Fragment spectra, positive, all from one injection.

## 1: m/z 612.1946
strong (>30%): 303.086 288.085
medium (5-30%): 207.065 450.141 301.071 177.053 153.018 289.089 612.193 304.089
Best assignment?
Tentative composition C27H34NO15+. Estimated probability 0.84. Retention 2.8 min.
Annotated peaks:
m/z 612.193 C27H34NO15+ (precursor)
m/z 450.141 C21H24NO10+
m/z 303.086 C16H15O6+
m/z 301.071 C16H13O6+
m/z 288.085 C15H14NO5+
m/z 207.065 C11H11O4+
m/z 153.018 C7H5O4+

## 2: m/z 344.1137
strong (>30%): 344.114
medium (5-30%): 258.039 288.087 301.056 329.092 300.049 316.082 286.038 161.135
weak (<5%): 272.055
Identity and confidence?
Tentative composition C18H18NO6+. Estimated probability 0.60. Retention 3.8 min.
Annotated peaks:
m/z 344.114 C18H18NO6+ (precursor)
m/z 316.082 C16H14NO6+ (C2H4 lost)
m/z 300.049 C15H10NO6+ (C3H8 lost)
m/z 288.087 C15H14NO5+ (C3H4O lost)
m/z 272.055 C14H10NO5+ (C4H8O lost)
m/z 258.039 C13H8NO5+ (C5H10O lost)
Possible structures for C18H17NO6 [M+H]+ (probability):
CCCCc1c(OC)cc(O)c2c1C(=O)c1[nH]cc(O)c(=O)c1C2=O (in silico) 0.05
CCOC(=O)c1ccc(O)c2c(=O)c3c(OC)cc(OC)cc3[nH]c12 0.05
other 0.90

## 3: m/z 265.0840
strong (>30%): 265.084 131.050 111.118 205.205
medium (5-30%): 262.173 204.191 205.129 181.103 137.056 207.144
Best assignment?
Composition C15H14NaO3+; not identified further. Another ion of the same compound would help confirm this. Retention 13.3 min.

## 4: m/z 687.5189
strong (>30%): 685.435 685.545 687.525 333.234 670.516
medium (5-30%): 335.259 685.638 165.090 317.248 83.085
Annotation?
Tentative composition C42H71O7+. This scan alone may not settle the call. Retention 12.7 min.

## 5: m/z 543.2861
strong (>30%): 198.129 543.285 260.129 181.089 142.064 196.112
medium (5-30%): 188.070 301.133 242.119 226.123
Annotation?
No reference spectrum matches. No confident formula. Retention 4.9 min.

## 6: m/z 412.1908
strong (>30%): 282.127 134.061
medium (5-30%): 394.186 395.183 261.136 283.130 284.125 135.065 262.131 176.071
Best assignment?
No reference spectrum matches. Ranked ion formulas (unconfirmed): C19H30N3O5S+, score 0.13. Retention 4.2 min.

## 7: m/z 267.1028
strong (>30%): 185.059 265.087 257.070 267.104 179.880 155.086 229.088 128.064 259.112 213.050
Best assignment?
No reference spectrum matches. No confident formula. By mass alone: 155.086 C12H11+. Retention 15.0 min.

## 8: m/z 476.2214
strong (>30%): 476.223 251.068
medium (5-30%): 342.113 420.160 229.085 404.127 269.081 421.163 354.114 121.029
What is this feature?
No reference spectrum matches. Ranked ion formulas (unconfirmed): C24H34N3O5S+, score 0.09. Retention 7.6 min.

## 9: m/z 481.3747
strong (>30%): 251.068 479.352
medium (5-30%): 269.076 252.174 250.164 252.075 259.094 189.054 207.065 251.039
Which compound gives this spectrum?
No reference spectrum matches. No confident formula. Retention 10.3 min.

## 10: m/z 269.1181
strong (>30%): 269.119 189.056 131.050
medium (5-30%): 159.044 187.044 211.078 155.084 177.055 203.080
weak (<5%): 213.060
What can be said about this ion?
Composition C17H17O3+; not identified further. This scan alone may not settle the call. Retention 9.8 min.

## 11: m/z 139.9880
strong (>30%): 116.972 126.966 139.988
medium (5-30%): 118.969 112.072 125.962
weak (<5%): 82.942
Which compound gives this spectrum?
Likely inorganic or metal-containing ion. This scan alone may not settle the call. Estimated probability 0.78. Retention 13.0 min.

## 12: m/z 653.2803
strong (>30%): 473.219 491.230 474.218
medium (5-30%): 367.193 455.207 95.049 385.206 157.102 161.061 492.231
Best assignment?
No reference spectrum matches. No confident formula. Neutral losses: C6H12O6 to 473.219. By mass alone: 157.102 C12H13+, 95.049 C6H7O+. Retention 3.7 min.

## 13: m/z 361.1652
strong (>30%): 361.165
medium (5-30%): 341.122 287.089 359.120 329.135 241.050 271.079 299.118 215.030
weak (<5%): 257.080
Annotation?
Tentative composition C20H25O6+. Retention 4.2 min.

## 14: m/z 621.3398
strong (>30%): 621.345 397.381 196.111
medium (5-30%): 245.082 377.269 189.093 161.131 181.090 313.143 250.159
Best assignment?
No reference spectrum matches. No confident formula. Retention 10.8 min.

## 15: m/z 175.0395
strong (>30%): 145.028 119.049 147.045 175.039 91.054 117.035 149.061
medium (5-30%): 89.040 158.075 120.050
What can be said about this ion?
Composition C10H7O3+; not identified further. This scan alone may not settle the call. Estimated probability 0.98. Retention 2.7 min.
Annotated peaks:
m/z 175.039 C10H7O3+ (precursor)
m/z 147.045 C9H7O2+ (CO lost)
m/z 145.028 C9H5O2+ (CH2O lost)
m/z 119.049 C8H7O+ (C2O2 lost)
m/z 91.054 C7H7+ (C3O3 lost)

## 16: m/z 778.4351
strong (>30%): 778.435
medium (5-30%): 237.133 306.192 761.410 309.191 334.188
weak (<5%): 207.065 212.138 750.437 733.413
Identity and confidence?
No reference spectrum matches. No confident formula. Neutral losses: NH3 to 761.410, CO to 750.437, CH3NO to 733.413. Retention 3.0 min.

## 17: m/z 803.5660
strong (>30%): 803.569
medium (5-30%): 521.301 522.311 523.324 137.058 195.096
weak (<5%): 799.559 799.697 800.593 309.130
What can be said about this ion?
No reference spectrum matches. No confident formula. Retention 13.3 min.

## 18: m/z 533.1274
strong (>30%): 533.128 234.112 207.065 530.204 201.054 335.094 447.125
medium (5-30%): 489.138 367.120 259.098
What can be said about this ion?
Tentative composition C23H26NaO13+. This scan alone may not settle the call. Retention 2.9 min.

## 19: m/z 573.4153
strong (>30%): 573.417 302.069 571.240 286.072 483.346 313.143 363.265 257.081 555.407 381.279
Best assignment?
Composition C35H57O6+; not identified further. Retention 7.6 min.

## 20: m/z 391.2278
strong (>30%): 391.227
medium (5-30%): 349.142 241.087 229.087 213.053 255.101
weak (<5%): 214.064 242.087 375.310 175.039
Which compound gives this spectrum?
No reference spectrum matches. No confident formula. Retention 9.1 min.

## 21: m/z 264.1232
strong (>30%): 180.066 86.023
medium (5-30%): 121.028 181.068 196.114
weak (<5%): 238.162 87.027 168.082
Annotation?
Likely formula C14H17NO4 ([M+H]+, ion C14H18NO4+). Estimated probability 0.90. Retention 4.4 min.
Annotated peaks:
m/z 180.066 C9H10NO3+ (C5H8O lost)
m/z 121.028 C7H5O2+
m/z 86.023 C3H4NO2+

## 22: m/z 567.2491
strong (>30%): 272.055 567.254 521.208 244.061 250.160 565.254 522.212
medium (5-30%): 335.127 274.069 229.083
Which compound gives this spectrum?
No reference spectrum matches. No confident formula. Neutral losses: C2H6O to 521.208. Retention 9.1 min.

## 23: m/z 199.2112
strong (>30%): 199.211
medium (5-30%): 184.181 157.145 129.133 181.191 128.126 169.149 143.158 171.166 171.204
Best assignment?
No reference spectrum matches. No confident formula. Retention 8.6 min.

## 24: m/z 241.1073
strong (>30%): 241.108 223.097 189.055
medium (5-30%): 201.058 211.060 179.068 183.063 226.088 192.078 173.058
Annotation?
Composition C12H17O5+; not identified further. Retention 3.8 min.

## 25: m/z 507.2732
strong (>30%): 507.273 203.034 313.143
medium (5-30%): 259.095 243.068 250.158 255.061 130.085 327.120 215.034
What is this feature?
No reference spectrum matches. No confident formula. Retention 9.2 min.

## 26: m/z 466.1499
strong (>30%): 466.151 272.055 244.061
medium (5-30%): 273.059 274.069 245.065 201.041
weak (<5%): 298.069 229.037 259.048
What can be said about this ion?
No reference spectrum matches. Ranked ion formulas (unconfirmed): C17H28N3O10S+, score 0.24. Retention 6.2 min.

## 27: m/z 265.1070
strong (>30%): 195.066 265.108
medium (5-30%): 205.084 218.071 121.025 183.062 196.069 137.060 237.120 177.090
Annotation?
Tentative composition C14H17O5+. Retention 4.2 min.

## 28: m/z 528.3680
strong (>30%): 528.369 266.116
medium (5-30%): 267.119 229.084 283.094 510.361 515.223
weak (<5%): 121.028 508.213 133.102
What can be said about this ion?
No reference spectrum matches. No confident formula. Retention 5.3 min.

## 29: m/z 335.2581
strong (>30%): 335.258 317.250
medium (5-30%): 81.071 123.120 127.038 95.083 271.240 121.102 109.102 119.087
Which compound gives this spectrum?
Composition C21H35O3+; not identified further. Retention 10.0 min.

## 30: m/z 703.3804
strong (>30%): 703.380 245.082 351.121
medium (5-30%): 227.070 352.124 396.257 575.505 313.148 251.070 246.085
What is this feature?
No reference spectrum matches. No confident formula. Retention 11.4 min.

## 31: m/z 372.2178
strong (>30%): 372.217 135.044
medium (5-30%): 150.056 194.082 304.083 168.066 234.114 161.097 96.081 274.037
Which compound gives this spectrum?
Tentative composition C22H30NO4+. Estimated probability 0.82. Retention 5.0 min.
Annotated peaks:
m/z 372.217 C22H30NO4+ (precursor)
m/z 194.082 C10H12NO3+
m/z 168.066 C8H10NO3+
m/z 161.097 C11H13O+
m/z 150.056 C8H8NO2+
m/z 135.044 C8H7O2+
m/z 96.081 C6H10N+

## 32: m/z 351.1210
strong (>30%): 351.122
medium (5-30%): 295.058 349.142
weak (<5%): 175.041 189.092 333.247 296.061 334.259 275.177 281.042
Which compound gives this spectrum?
Tentative composition C19H20NaO5+. Estimated probability 0.69. Retention 5.6 min.
Annotated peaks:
m/z 351.122 C19H20NaO5+ (precursor)
m/z 295.058 C15H12NaO5+ (C4H8 lost)
m/z 281.042 C14H10NaO5+ (C5H10 lost)

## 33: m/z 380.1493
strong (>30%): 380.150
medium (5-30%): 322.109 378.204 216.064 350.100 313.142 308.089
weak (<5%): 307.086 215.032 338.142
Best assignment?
Composition C22H22NO5+; not identified further. Retention 6.5 min.

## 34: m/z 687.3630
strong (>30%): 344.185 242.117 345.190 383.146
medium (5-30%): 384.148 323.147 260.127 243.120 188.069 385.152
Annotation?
Tentative composition C40H51N2O8+. Another ion of the same compound would help confirm this. Estimated probability 0.54. Retention 5.5 min.
Annotated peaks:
m/z 384.148 C24H20N2O3+•
m/z 383.146 C17H23N2O8+
m/z 344.185 C20H26NO4+
m/z 260.127 C15H18NO3+
m/z 242.117 C15H16NO2+

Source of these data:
Species: Citrus sinensis
MS platform: maXis 4G
Preparation in this study: Leaves extracted with ethanol; LC-MS on a maXis 4G QTOF mass spectrometer.
Run details: method: maXis 4G LC-MS; extract: ethanol; material: leaf
Data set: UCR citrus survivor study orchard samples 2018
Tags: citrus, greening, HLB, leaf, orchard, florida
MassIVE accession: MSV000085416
